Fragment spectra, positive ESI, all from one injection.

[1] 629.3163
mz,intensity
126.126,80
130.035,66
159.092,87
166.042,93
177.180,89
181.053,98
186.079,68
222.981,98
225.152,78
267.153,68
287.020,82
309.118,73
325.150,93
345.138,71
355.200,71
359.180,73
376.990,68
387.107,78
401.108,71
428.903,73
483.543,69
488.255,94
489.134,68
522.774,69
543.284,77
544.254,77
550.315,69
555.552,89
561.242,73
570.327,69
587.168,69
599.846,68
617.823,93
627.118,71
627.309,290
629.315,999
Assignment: Best ion formula, uncertain: C26H54KO14+. This ion alone may not settle the call. It comes off at 180 s.

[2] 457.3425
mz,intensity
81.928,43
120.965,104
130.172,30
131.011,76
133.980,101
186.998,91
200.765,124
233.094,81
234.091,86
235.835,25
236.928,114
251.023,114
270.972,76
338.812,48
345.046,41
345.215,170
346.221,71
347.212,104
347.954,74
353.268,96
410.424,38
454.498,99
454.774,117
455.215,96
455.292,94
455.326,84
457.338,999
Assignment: [M+Na]+ of C24H51O4P; best candidate, uncertain: Tris(2-ethylhexyl)phosphate, CCCCC(CC)COP(=O)(OCC(CC)CCCC)OCC(CC)CCCC. It comes off at 561 s.

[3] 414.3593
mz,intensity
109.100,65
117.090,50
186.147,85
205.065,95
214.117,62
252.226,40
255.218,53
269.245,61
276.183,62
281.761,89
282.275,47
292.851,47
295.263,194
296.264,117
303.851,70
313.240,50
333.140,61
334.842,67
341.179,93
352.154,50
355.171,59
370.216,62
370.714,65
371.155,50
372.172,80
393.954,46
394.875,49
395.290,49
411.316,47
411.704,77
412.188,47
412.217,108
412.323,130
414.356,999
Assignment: Best ion formula, uncertain: C24H48NO4+. This ion alone may not settle the call. It comes off at 363 s.

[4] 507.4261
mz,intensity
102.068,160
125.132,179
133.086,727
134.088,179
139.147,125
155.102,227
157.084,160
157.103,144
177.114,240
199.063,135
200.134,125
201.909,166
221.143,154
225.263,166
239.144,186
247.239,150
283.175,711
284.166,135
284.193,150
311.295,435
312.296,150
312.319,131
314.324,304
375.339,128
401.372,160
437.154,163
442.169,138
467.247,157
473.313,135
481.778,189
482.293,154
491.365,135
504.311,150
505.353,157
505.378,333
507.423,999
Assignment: Best ion formula, uncertain: C28H59O7+. Some main peaks are unassigned, so the spectrum may be mixed. It comes off at 492 s.

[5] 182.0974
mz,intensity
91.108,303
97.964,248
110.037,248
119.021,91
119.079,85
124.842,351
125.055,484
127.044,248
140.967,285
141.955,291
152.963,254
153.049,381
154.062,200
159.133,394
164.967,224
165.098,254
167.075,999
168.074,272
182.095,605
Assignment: Best ion formula, uncertain: C13H12N+. Possibly formed in the source. Some main peaks are unassigned, so the spectrum may be mixed. It comes off at 133 s.

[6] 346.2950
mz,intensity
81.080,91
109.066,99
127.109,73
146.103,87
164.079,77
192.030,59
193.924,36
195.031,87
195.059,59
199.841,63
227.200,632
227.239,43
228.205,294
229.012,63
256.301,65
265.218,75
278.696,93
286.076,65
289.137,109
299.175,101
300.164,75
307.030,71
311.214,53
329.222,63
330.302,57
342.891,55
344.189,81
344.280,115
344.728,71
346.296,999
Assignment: Best ion formula, uncertain: C19H40NO4+. It comes off at 300 s.

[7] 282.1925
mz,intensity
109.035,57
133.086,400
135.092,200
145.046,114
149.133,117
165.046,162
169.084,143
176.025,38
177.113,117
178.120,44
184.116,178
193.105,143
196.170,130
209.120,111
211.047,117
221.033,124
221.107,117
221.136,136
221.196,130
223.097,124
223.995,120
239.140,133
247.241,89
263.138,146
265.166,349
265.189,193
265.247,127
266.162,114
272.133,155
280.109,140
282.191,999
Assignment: Best ion formula, uncertain: C12H28NO6+. It comes off at 143 s.

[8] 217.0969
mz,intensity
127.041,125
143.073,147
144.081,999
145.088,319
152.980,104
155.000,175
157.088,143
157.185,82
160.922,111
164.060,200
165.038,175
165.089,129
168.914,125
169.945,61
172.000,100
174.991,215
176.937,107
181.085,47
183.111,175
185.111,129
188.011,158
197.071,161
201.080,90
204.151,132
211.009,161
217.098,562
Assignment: Best ion formula, uncertain: C12H13N2O2+. It comes off at 108 s.

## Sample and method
Organism or sample type: Homo sapiens
Acquired on: maXis
Preparation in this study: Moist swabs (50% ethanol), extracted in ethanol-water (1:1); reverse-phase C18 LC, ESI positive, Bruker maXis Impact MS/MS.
Material: skin swab
Extract: ethanol-water (1:1)
Clinical group: healthy
Method: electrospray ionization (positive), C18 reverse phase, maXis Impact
Data set: 3D molecular analysis of skin surface -man -Woman. MS/MS Data
